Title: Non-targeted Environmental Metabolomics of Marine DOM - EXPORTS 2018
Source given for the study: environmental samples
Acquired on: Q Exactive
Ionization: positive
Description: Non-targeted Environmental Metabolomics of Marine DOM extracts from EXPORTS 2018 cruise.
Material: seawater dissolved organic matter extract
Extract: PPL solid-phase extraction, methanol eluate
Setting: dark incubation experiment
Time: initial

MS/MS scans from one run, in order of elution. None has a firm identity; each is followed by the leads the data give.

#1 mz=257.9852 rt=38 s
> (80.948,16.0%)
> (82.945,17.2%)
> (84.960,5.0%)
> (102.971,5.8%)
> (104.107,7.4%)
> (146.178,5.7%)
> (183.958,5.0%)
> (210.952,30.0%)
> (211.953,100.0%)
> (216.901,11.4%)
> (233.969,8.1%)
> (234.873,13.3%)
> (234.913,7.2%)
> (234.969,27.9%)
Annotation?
Likely inorganic or metal-containing ion. (p = 0.80)

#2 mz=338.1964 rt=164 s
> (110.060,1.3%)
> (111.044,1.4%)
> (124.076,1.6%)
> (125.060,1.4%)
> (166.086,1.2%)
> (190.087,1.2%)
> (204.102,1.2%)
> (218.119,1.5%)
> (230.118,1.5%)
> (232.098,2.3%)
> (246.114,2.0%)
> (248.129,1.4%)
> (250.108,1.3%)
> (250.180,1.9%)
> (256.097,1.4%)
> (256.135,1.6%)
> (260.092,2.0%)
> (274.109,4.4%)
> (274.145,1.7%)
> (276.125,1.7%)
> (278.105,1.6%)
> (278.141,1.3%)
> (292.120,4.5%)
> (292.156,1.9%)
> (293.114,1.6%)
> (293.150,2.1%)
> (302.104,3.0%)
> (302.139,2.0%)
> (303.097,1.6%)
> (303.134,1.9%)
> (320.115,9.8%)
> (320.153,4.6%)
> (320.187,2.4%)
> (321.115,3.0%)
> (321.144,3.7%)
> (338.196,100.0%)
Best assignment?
Ion formula C18H28NO5+; adduct and structure open. This ion alone may not settle the call.

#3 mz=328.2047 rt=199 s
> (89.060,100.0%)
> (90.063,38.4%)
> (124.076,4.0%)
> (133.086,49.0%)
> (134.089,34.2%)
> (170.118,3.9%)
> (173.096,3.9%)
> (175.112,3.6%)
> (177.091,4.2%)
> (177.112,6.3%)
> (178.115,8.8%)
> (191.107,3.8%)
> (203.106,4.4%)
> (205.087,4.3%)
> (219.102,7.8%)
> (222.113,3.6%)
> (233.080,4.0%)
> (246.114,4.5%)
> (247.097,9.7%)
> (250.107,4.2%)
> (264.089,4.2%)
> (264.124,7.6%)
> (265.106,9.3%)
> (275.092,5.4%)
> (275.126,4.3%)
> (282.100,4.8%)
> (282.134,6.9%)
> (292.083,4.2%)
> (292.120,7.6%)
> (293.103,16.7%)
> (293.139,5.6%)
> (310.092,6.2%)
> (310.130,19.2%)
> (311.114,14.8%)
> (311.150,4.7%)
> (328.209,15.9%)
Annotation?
heptaethylene glycol, OCCOCCOCCOCCOCCOCCOCCO; C14H30O8, [M+H]+. No standard was run. Likely class: Organooxygen compounds. The selected precursor is its M+1 isotope peak. (p = 0.90)

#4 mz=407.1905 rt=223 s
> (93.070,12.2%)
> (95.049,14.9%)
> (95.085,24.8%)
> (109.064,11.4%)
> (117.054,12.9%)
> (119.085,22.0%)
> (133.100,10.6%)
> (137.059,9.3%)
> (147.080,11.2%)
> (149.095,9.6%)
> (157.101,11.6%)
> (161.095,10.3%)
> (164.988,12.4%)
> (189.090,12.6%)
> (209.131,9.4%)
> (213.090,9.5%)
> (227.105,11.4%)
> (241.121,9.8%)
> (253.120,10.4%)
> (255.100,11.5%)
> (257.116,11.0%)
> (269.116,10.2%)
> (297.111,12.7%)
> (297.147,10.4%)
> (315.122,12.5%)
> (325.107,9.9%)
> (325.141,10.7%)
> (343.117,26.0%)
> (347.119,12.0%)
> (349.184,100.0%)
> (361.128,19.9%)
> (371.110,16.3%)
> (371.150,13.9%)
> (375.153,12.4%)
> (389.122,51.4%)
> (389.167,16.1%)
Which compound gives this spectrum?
Reads as calcium adduct ion (CaC16H35N2O5S+). (p = 0.70)

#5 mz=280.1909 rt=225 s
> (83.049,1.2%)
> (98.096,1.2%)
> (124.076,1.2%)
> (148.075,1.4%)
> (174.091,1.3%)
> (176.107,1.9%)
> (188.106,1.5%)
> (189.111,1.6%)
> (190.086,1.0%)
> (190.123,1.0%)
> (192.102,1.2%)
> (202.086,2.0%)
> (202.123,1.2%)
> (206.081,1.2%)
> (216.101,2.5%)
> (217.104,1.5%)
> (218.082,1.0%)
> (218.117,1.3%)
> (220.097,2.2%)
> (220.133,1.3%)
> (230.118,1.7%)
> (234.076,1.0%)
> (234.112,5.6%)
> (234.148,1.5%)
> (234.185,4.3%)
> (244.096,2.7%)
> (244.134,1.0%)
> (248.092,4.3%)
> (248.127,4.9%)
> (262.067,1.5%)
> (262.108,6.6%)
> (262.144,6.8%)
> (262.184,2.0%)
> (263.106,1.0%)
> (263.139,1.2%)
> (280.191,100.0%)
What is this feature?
Ion formula probably C16H26NO3+.

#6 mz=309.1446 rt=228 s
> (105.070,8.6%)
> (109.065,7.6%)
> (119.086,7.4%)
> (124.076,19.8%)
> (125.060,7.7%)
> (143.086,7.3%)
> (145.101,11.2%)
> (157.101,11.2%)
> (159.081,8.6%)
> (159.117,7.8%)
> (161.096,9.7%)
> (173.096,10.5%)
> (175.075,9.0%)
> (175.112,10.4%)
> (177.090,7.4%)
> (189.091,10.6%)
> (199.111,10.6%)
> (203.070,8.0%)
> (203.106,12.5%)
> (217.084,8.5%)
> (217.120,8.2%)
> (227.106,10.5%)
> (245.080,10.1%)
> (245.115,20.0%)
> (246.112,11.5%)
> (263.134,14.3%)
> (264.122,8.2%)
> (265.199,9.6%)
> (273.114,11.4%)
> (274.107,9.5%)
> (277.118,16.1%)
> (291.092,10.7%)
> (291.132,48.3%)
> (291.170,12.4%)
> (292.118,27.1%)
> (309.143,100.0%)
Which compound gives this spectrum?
Ion formula C15H21N2O5+; adduct and structure open. This scan alone may not settle the call. (p = 0.97).
Assigned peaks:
309.143 = C15H21N2O5+ precursor
292.118 = C15H18NO5+ (NH3 lost)
277.118 = C14H17N2O4+ (CH4O lost)
274.107 = C15H16NO4+ (H2O + NH3 lost)
264.122 = C14H18NO4+ (CH3NO lost)
246.112 = C14H16NO3+ (CH5NO2 lost)
245.080 = C14H13O4+ (CH8N2O lost)
203.106 = C13H15O2+ (C2H6N2O3 lost)
203.070 = C12H11O3+ (C3H10N2O2 lost)
199.111 = C14H15O+ (CH6N2O4 lost)
189.091 = C12H13O2+ (C3H8N2O3 lost)
177.090 = C11H13O2+ (C4H8N2O3 lost)
175.112 = C12H15O+ (C3H6N2O4 lost)
175.075 = C11H11O2+ (C4H10N2O3 lost)
173.096 = C12H13O+ (C3H8N2O4 lost)
161.096 = C11H13O+ (C4H8N2O4 lost)
159.117 = C12H15+ (C3H6N2O5 lost)
159.081 = C11H11O+ (C4H10N2O4 lost)
157.101 = C12H13+ (C3H8N2O5 lost)
145.101 = C11H13+ (C4H8N2O5 lost)
143.086 = C11H11+ (C4H10N2O5 lost)
125.060 = C7H9O2+ (C8H12N2O3 lost)
124.076 = C7H10NO+ (C8H11NO4 lost)
119.086 = C9H11+ (C6H10N2O5 lost)
109.065 = C7H9O+
105.070 = C8H9+

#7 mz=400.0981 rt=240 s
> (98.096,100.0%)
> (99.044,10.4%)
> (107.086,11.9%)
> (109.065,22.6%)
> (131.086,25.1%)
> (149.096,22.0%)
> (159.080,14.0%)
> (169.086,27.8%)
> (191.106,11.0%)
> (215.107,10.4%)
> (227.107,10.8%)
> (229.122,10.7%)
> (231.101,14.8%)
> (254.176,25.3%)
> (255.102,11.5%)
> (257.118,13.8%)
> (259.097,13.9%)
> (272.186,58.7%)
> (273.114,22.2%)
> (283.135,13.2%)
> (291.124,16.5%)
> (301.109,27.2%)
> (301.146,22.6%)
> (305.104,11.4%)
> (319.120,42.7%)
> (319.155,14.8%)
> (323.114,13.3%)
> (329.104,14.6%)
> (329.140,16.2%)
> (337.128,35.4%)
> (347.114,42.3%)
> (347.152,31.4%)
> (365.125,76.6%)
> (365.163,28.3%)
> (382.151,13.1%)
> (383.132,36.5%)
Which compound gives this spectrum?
By mass alone: 169.086 C9H13O3+, 149.096 C10H13O+, 131.086 C10H11+, 109.065 C7H9O+, 107.086 C8H11+, 99.044 C5H7O2+, 98.096 C6H12N+. No confident formula. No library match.

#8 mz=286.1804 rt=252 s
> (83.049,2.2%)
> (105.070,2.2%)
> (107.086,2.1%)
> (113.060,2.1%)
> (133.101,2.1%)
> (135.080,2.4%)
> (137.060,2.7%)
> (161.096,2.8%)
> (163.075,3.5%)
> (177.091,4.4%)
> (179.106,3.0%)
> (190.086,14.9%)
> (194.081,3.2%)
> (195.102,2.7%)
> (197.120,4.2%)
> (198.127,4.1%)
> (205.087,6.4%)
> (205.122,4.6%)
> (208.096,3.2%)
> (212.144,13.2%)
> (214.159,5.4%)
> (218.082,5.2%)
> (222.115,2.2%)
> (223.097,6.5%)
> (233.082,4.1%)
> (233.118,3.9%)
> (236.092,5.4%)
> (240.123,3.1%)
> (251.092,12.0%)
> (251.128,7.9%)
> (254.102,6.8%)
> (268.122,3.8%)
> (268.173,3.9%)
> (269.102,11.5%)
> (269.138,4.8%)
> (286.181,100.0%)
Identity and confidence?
Ion formula probably C18H24NO2+.

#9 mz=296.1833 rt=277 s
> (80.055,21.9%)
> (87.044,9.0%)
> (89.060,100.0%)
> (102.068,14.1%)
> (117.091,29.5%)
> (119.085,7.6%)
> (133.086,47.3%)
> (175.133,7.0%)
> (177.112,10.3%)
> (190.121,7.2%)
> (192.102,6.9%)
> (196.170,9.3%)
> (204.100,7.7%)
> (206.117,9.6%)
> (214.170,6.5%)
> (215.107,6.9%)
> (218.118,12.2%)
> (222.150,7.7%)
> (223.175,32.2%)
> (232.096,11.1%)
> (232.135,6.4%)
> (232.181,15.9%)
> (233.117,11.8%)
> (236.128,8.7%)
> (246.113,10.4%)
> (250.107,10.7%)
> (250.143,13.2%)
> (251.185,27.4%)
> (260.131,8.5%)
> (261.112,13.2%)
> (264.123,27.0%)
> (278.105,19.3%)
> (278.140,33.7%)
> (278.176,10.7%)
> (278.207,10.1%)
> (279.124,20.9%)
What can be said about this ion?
By mass alone: 133.086 C6H13O3+, 117.091 C6H13O2+, 89.060 C4H9O2+, 87.044 C4H7O2+. Often a marker: 133.086 (polyethylene glycol unit), 89.060 (polyethylene glycol unit); isomers are possible. No confident formula. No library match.

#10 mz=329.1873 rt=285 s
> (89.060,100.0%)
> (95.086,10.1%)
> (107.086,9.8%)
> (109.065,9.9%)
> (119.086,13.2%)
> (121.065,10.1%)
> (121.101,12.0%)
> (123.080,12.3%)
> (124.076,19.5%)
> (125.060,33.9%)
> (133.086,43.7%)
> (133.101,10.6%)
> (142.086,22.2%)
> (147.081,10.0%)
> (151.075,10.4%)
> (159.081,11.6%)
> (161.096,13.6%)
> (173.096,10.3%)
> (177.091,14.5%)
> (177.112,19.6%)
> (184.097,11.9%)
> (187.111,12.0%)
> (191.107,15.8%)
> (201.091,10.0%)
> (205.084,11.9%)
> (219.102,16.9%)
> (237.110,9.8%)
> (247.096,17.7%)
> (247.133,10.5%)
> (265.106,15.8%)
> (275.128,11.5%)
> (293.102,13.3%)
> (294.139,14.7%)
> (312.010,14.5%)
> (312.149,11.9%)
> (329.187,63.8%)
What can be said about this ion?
By mass alone: 173.096 C12H13O+, 161.096 C11H13O+, 142.086 C7H12NO2+, 133.086 C6H13O3+, 125.060 C7H9O2+, 124.076 C7H10NO+, 121.101 C9H13+, 121.065 C8H9O+, 119.086 C9H11+, 109.065 C7H9O+, 107.086 C8H11+, 95.086 C7H11+, 89.060 C4H9O2+. Often a marker: 133.086 (polyethylene glycol unit), 89.060 (polyethylene glycol unit); isomers are possible. No confident formula. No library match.

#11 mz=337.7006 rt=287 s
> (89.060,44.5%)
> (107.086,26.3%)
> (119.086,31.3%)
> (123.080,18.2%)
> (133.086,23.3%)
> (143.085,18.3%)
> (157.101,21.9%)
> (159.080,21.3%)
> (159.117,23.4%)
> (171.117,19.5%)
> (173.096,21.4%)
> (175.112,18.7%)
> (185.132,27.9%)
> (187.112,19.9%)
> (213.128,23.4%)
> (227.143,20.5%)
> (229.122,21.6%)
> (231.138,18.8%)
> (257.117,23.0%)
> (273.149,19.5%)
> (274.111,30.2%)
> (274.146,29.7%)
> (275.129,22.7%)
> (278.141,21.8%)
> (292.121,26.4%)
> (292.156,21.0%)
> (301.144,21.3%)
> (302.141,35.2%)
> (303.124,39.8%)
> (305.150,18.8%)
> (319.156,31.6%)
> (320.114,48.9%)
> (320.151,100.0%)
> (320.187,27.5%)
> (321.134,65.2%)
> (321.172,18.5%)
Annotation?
By mass alone: 133.086 C6H13O3+, 119.086 C9H11+, 107.086 C8H11+, 89.060 C4H9O2+. Often a marker: 133.086 (polyethylene glycol unit), 89.060 (polyethylene glycol unit); isomers are possible. No confident formula. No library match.

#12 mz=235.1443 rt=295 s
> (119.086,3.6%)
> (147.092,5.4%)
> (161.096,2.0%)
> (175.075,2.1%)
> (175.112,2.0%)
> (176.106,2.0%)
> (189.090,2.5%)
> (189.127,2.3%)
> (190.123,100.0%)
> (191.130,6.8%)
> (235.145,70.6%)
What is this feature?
Ion C13H19N2O2+, likely [M+H]+ of C13H18N2O2; structure open. (p = 0.88).
Assigned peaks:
235.145 = C13H19N2O2+ precursor
190.123 = C12H16NO+ (CH3NO lost)
147.092 = C9H11N2+ (C4H8O2 lost)

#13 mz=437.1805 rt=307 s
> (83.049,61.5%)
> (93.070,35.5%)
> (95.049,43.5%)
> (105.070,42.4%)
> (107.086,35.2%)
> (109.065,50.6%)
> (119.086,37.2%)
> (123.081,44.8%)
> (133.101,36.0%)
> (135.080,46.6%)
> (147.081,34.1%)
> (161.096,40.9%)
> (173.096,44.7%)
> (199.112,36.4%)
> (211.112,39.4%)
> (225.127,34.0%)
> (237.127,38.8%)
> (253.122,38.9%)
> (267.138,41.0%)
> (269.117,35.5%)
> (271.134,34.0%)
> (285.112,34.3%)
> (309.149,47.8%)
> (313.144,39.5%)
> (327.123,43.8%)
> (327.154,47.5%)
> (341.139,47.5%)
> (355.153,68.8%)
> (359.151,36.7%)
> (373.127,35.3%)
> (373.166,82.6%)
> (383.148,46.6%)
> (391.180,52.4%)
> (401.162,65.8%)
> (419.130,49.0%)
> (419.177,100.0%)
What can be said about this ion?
Ion formula probably C22H29O9+. (p = 0.73).
Possible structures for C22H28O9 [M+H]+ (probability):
holocanthone, CC(=O)OC1C(=O)OC2CC3C(C)=CC(=O)C(O)C3(C)C3C4(O)OCC23C1C(C)C4O: 15%
other: 85%
Assigned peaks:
355.153 = C21H23O5+ (CH6O4 lost)
341.139 = C20H21O5+ (C2H8O4 lost)
327.123 = C19H19O5+ (C3H10O4 lost)
313.144 = C19H21O4+ (C3H8O5 lost)
309.149 = C20H21O3+ (C2H8O6 lost)
285.112 = C17H17O4+ (C5H12O5 lost)
271.134 = C17H19O3+ (C5H10O6 lost)
269.117 = C17H17O3+ (C5H12O6 lost)
267.138 = C18H19O2+ (C4H10O7 lost)
253.122 = C17H17O2+ (C5H12O7 lost)
237.127 = C17H17O+
225.127 = C16H17O+
211.112 = C15H15O+
199.112 = C14H15O+
173.096 = C12H13O+
161.096 = C11H13O+
147.081 = C10H11O+
135.080 = C9H11O+
133.101 = C10H13+
119.086 = C9H11+
109.065 = C7H9O+
107.086 = C8H11+
105.070 = C8H9+
95.049 = C6H7O+
93.070 = C7H9+
83.049 = C5H7O+

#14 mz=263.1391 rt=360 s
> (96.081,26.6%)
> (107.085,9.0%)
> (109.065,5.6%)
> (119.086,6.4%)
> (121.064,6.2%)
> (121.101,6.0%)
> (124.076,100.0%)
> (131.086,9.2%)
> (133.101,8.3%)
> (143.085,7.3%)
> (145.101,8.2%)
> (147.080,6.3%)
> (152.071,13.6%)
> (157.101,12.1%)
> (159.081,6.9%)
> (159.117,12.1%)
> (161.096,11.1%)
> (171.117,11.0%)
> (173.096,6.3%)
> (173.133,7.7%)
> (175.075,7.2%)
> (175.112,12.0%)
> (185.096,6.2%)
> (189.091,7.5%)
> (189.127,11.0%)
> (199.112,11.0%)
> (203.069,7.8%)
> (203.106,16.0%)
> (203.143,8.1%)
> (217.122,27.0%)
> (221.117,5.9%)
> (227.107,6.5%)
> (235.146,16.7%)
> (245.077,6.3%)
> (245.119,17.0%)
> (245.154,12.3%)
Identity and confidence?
Ion formula probably C14H19N2O3+. (p = 0.80).
Assigned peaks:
221.117 = C13H17O3+ (CH2N2 lost)
203.106 = C13H15O2+ (CH4N2O lost)
189.127 = C13H17O+ (CH2N2O2 lost)
189.091 = C12H13O2+ (C2H6N2O lost)
185.096 = C13H13O+ (CH6N2O2 lost)
175.112 = C12H15O+ (C2H4N2O2 lost)
175.075 = C11H11O2+ (C3H8N2O lost)
173.133 = C13H17+ (CH2N2O3 lost)
173.096 = C12H13O+ (C2H6N2O2 lost)
171.117 = C13H15+ (CH4N2O3 lost)
161.096 = C11H13O+ (C3H6N2O2 lost)
159.117 = C12H15+ (C2H4N2O3 lost)
159.081 = C11H11O+ (C3H8N2O2 lost)
157.101 = C12H13+ (C2H6N2O3 lost)
152.071 = C8H10NO2+ (C6H9NO lost)
147.080 = C10H11O+ (C4H8N2O2 lost)
145.101 = C11H13+ (C3H6N2O3 lost)
143.085 = C11H11+ (C3H8N2O3 lost)
133.101 = C10H13+ (C4H6N2O3 lost)
131.086 = C10H11+ (C4H8N2O3 lost)
124.076 = C7H10NO+ (C7H9NO2 lost)
121.101 = C9H13+ (C5H6N2O3 lost)
121.064 = C8H9O+ (C6H10N2O2 lost)
119.086 = C9H11+ (C5H8N2O3 lost)
109.065 = C7H9O+ (C7H10N2O2 lost)
107.085 = C8H11+ (C6H8N2O3 lost)
96.081 = C6H10N+ (C8H9NO3 lost)

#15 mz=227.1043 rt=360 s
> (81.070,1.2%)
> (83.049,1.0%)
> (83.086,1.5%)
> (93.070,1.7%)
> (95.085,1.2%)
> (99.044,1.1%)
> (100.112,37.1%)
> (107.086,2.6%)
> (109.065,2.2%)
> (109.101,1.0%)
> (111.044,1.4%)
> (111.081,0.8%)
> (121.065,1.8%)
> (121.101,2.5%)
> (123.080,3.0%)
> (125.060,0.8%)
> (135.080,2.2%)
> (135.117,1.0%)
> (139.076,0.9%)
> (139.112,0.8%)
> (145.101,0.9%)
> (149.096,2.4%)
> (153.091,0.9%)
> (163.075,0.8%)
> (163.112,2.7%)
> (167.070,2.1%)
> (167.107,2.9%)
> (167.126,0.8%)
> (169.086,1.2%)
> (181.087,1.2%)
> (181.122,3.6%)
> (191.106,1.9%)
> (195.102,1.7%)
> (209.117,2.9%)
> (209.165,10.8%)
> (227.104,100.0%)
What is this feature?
Ion formula C13H16NaO2+; adduct and structure open. This ion alone may not settle the call.

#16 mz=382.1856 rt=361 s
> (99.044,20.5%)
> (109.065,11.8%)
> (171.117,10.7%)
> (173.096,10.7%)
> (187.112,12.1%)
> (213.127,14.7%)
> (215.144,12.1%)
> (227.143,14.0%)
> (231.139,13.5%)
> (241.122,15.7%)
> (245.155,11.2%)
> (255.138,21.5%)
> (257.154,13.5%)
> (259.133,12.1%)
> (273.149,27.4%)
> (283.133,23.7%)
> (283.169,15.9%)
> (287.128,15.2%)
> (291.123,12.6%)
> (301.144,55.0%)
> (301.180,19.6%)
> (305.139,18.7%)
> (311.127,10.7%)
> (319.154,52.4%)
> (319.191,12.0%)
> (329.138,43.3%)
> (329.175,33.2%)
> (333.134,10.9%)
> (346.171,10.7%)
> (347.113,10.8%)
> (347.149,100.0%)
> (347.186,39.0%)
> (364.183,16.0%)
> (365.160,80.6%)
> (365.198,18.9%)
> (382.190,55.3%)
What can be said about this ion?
Neutral losses: NH3 to 365.160, H2O + NH3 to 347.149, C3H9NO2 to 291.123. Formula candidates: C19H28NO7+, score 0.75. The first would be C19H24O7 as [M+NH4]+. Under C19H28NO7+: assigned ions: 365.160 C19H25O7+, 347.149 C19H23O6+, 333.134 C18H21O6+, 329.138 C19H21O5+, 319.154 C18H23O5+, 311.127 C19H19O4+, 305.139 C17H21O5+, 301.144 C18H21O4+, 291.123 C16H19O5+, 287.128 C17H19O4+, 283.133 C18H19O3+, 273.149 C17H21O3+, 259.133 C16H19O3+, 257.154 C17H21O2+, 255.138 C17H19O2+, 241.122 C16H17O2+, 231.139 C15H19O2+, 227.143 C16H19O+, 215.144 C15H19O+, 213.127 C15H17O+, 187.112 C13H15O+, 173.096 C12H13O+, 171.117 C13H15+, 109.065 C7H9O+, 99.044 C5H7O2+. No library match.
